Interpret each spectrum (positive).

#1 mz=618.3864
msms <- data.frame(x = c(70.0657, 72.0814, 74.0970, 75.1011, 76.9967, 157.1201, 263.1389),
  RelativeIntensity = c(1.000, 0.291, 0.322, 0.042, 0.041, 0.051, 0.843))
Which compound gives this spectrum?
By mass alone: 74.0970 C4H12N+, 72.0814 C4H10N+, 70.0657 C4H8N+. Often a marker: 70.0657 (proline immonium); isomers are possible. No confident formula. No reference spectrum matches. Elutes at 4.3 min.

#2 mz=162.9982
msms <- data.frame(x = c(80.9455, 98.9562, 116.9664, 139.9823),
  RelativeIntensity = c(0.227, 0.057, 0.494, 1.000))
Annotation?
Reads as inorganic or metal-containing ion. Elutes at 4.3 min.

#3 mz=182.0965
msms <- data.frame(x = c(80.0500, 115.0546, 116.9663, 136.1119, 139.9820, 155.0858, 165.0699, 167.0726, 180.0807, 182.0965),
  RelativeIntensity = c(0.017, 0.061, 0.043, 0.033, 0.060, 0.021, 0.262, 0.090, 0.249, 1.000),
  assignment = c("C5H6N+", "C9H7+ (C4H5N lost)", NA, NA, NA, "C12H11+ (HCN lost)", "C13H9+ (NH3 lost)", "C12H9N+•", NA, "precursor"))
What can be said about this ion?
C13H12N+; most likely C13H11N as [M+H]+. No structure assigned. Elutes at 4.3 min.
Possible structures for C13H11N [M+H]+ (probability): 0.12 2-Aminofluorene, Nc1ccc2c(c1)Cc1ccccc1-2; 0.11 9,10-Dihydroacridine, c1ccc2c(c1)Cc1ccccc1N2; 0.03 11H-pyrrolo[1,2-b][2]benzazepine, C1=Cc2cccn2Cc2ccccc21; 0.74 none of these

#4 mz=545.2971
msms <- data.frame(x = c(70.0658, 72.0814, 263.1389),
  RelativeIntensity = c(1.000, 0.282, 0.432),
  assignment = c("C4H8N+", "C4H10N+", "C14H19N2O3+"))
Identity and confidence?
Ion formula probably C28H41N4O7+. Elutes at 4.4 min.

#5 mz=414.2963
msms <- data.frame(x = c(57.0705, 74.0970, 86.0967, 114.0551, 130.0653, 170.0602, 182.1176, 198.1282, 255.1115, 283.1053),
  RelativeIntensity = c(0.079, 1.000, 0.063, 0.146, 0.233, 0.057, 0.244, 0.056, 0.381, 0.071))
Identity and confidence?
By mass alone: 130.0653 C9H8N+, 114.0551 C5H8NO2+, 86.0967 C5H12N+, 74.0970 C4H12N+, 57.0705 C4H9+. Often a marker: 130.0653 (indole methylene); isomers are possible. No confident formula. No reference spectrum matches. Elutes at 4.4 min.

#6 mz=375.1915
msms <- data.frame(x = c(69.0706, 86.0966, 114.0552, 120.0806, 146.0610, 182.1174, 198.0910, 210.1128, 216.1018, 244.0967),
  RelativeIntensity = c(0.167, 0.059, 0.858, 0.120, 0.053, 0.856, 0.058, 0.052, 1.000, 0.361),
  assignment = c("C5H9+", "C5H12N+", "C5H8NO2+", "C8H10N+", "C9H8NO+", "C10H16NO2+", "C13H12NO+", "C11H16NO3+", "C13H14NO2+", "C14H14NO3+"))
Which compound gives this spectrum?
C20H27N2O5+; most likely C20H26N2O5 as [M+H]+. No structure assigned. Elutes at 4.4 min.

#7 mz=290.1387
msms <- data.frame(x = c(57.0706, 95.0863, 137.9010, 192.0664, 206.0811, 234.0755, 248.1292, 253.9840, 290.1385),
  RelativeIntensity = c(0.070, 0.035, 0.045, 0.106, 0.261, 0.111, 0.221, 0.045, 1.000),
  assignment = c("C4H9+", "C7H11+", NA, "C10H10NO3+ (C6H10O lost)", "C11H12NO3+ (C5H8O lost)", NA, "C14H18NO3+ (C2H2O lost)", NA, "precursor"))
Best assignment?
C16H20NO4+; most likely C16H19NO4 as [M+H]+. No structure assigned. Elutes at 4.4 min.

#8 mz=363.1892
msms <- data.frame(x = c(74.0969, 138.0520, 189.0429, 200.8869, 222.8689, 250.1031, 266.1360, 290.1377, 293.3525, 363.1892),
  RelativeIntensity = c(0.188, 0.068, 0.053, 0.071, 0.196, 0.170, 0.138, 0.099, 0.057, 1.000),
  assignment = c("C4H12N+", "C5H9NNaO2+", NA, NA, NA, NA, "C12H21NNaO4+ (C5H7NO lost)", "C14H21NNaO4+ (C3H7NO lost)", NA, "precursor"))
What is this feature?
C17H28N2NaO5+; most likely C17H28N2O5 as [M+Na]+. No structure assigned. Likely class: Carboxylic acids and derivatives. Elutes at 4.4 min.

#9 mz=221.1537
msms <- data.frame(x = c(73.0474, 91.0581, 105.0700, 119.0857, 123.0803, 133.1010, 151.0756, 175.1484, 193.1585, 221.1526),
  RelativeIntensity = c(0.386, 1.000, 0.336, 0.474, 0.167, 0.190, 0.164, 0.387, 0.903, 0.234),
  assignment = c(NA, NA, "C8H9+", "C9H11+", "C8H11O+ (C6H10O lost)", "C10H13+ (C4H8O2 lost)", "C9H11O2+ (C5H10 lost)", "C13H19+ (CH2O2 lost)", "C13H21O+ (CO lost)", "precursor"))
Best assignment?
Composition C14H21O2+; not identified further. Elutes at 4.4 min.

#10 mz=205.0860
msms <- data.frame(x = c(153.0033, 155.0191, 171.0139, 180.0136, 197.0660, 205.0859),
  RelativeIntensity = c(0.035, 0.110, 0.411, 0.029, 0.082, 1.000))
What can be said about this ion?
Ion formula probably C12H13O3+. Another ion of the same compound would help confirm this. Elutes at 4.4 min.

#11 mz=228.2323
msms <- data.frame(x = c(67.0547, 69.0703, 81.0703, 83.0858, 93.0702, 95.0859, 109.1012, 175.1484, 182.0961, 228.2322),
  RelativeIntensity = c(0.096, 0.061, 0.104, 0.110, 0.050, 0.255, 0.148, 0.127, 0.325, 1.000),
  assignment = c("C5H7+", "C5H9+", "C6H9+", "C6H11+", "C7H9+", "C7H11+", "C8H13+", NA, NA, "precursor"))
Best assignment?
C14H30NO+; most likely C14H29NO as [M+H]+. No structure assigned. Elutes at 4.5 min.

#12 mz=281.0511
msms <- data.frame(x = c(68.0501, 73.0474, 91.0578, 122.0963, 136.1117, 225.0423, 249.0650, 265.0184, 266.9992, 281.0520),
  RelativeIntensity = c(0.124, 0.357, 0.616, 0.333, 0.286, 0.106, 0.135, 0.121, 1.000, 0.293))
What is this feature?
Reads as siloxane background ion. Elutes at 4.5 min.

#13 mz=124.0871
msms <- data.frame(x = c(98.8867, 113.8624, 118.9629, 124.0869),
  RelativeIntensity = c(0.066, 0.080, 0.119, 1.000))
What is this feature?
Ion formula probably C6H10N3+. A better scan would help confirm this. Elutes at 4.5 min.

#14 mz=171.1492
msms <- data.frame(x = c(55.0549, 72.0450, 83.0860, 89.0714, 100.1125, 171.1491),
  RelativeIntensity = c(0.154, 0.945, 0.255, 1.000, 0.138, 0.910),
  assignment = c("C4H7+", "C3H6NO+ (C6H13N lost)", "C6H11+ (C3H8N2O lost)", "C3H9N2O+ (C6H10 lost)", "C6H14N+ (C3H5NO lost)", "precursor"))
What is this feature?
C9H19N2O+; most likely C9H18N2O as [M+H]+. No structure assigned. Elutes at 4.5 min.
Possible structures for C9H18N2O [M+H]+ (probability): 0.28 3-Cyclohexyl-1,1-dimethylurea, CN(C)C(=O)NC1CCCCC1; 0.72 none of these

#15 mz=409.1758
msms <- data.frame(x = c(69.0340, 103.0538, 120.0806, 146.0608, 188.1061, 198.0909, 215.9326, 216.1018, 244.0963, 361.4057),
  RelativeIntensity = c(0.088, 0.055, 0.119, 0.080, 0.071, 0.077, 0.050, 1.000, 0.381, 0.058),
  assignment = c("C4H5O+", "C8H7+", "C8H10N+", "C9H8NO+", NA, "C13H12NO+", NA, "C13H14NO2+", "C14H14NO3+", NA))
What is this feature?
C23H25N2O5+; most likely C23H24N2O5 as [M+H]+. No structure assigned. Likely class: Carboxylic acids and derivatives. Elutes at 4.5 min.

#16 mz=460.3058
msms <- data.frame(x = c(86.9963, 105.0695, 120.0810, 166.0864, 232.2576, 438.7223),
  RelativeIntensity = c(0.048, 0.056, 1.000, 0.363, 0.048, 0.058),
  assignment = c(NA, "C8H9+", "C8H10N+", "C9H12NO2+", NA, NA))
Annotation?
C27H42NO5+; most likely C27H41NO5 as [M+H]+. No structure assigned. Elutes at 4.6 min.

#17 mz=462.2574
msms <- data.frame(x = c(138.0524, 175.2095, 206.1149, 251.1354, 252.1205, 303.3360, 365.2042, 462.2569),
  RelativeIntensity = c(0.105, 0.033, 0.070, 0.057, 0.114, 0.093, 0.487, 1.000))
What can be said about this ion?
C22H37N3NaO6+; most likely C22H37N3O6 as [M+Na]+. No structure assigned. Elutes at 4.6 min.

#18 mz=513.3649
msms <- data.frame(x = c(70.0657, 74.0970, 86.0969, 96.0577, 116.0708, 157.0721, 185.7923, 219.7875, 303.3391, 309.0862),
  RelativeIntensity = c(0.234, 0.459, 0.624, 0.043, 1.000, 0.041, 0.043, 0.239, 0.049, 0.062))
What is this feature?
By mass alone: 116.0708 C5H10NO2+, 86.0969 C5H12N+, 74.0970 C4H12N+, 70.0657 C4H8N+. Often a marker: 86.0969 (leucine or isoleucine immonium), 70.0657 (proline immonium); isomers are possible. Ranked ion formulas (unconfirmed): C26H49N4O6+ (64% of fragment height). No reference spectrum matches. Elutes at 4.7 min.

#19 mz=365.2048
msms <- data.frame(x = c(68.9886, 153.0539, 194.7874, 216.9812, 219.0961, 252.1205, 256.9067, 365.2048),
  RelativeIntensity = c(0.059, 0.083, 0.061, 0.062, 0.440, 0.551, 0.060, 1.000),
  assignment = c(NA, "C8H9O3+", NA, NA, "C6H16N2NaO5+", "C11H19NNaO4+", NA, "precursor"))
What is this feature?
C17H30N2NaO5+; most likely C17H30N2O5 as [M+Na]+. No structure assigned. Likely class: Carboxylic acids and derivatives. A better scan would help confirm this. Elutes at 4.7 min.

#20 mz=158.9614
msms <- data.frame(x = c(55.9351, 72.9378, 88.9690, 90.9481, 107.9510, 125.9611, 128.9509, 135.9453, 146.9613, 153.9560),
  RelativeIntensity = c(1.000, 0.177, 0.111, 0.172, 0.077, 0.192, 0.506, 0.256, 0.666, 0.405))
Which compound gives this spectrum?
Reads as inorganic or metal-containing ion. Elutes at 4.7 min.

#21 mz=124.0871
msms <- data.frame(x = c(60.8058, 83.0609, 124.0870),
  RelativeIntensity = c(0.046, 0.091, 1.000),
  assignment = c(NA, "C4H7N2+ (C2H3N lost)", "precursor"))
What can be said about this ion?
Composition C6H10N3+; not identified further. A better scan would help confirm this. Elutes at 4.8 min.

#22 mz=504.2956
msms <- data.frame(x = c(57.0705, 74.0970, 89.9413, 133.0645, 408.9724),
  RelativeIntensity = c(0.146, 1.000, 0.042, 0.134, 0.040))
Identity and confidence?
By mass alone: 74.0970 C4H12N+. No confident formula. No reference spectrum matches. Elutes at 4.9 min.

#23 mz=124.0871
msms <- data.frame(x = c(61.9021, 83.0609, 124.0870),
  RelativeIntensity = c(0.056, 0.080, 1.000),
  assignment = c(NA, "C4H7N2+ (C2H3N lost)", "precursor"))
Annotation?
Composition C6H10N3+; not identified further. A better scan would help confirm this. Elutes at 4.9 min.

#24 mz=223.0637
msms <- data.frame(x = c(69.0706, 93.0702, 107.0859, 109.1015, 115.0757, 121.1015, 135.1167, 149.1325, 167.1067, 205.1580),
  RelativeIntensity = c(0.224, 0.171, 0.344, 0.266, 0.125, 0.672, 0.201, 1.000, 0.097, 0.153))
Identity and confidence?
By mass alone: 115.0757 C6H11O2+, 107.0859 C8H11+, 93.0702 C7H9+. No confident formula. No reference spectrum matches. Elutes at 4.9 min.

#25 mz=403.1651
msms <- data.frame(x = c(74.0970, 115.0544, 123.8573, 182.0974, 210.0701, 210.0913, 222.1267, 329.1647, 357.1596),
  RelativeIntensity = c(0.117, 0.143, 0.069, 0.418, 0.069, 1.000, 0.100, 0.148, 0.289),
  assignment = c("C4H12N+", "C9H7+", NA, "C13H12N+", NA, "C14H12NO+", NA, "C22H21N2O+ (C2H2O3 lost)", "C23H21N2O2+ (CH2O2 lost)"))
What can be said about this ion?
C24H23N2O4+; most likely C24H22N2O4 as [M+H]+. No structure assigned. Likely class: Carboxylic acids and derivatives. Elutes at 4.9 min.

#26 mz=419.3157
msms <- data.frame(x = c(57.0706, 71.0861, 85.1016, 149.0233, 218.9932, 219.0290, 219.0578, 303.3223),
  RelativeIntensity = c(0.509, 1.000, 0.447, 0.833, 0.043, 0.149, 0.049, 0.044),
  assignment = c("C4H9+", "C5H11+", "C6H13+", "C8H5O3+", NA, NA, NA, NA))
What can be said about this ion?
C26H43O4+; most likely C26H42O4 as [M+H]+. No structure assigned. Likely class: Benzene and substituted derivatives. Elutes at 5.0 min.
Possible structures for C26H42O4 [M+H]+ (probability): 0.30 Diisononyl phthalate, CC(C)CCCCCCOC(=O)c1ccccc1C(=O)OCCCCCCC(C)C; 0.05 Bis(3,5,5-trimethylhexyl) phthalate, CC(CCOC(=O)c1ccccc1C(=O)OCCC(C)CC(C)(C)C)CC(C)(C)C; 0.03 bis(2,4-dimethylheptyl) benzene-1,2-dicarboxylate, CCCC(C)CC(C)COC(=O)c1ccccc1C(=O)OCC(C)CC(C)CCC; 0.62 none of these

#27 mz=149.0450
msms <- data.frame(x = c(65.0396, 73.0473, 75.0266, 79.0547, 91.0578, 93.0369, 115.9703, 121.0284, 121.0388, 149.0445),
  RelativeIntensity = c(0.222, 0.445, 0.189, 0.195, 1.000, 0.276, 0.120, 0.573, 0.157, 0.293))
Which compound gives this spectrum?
By mass alone: 79.0547 C6H7+. No confident formula. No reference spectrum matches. Elutes at 5.1 min.

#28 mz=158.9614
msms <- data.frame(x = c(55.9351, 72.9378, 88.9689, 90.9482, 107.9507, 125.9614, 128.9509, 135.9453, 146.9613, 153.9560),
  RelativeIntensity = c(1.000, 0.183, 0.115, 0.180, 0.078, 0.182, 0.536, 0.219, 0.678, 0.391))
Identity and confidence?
Reads as inorganic or metal-containing ion. Elutes at 5.1 min.

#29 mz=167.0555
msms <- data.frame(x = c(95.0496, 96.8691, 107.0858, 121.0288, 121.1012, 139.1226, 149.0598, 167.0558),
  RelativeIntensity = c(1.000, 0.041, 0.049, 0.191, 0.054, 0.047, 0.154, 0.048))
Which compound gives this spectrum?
No confident formula. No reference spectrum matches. Elutes at 5.1 min.

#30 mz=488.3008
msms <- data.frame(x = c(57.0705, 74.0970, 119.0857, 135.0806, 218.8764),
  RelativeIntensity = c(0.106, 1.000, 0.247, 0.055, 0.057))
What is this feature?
Ranked ion formulas (unconfirmed): C28H42NO6+ (75% of fragment height). Assuming C28H42NO6+: fragment formulas: 135.0806 C9H11O+, 119.0857 C9H11+, 74.0970 C4H12N+, 57.0705 C4H9+. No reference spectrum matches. Elutes at 5.1 min.

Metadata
Listed for the study as a whole: Botrytis cinerea, Bacillus subtilis
Instrument: Q Exactive HF
This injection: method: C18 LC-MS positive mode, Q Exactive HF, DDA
Title: Botrytis-Bacillus - Interaction
Tags: Biofilm, microbial ecology, Un-targeted Metabolomics
Repository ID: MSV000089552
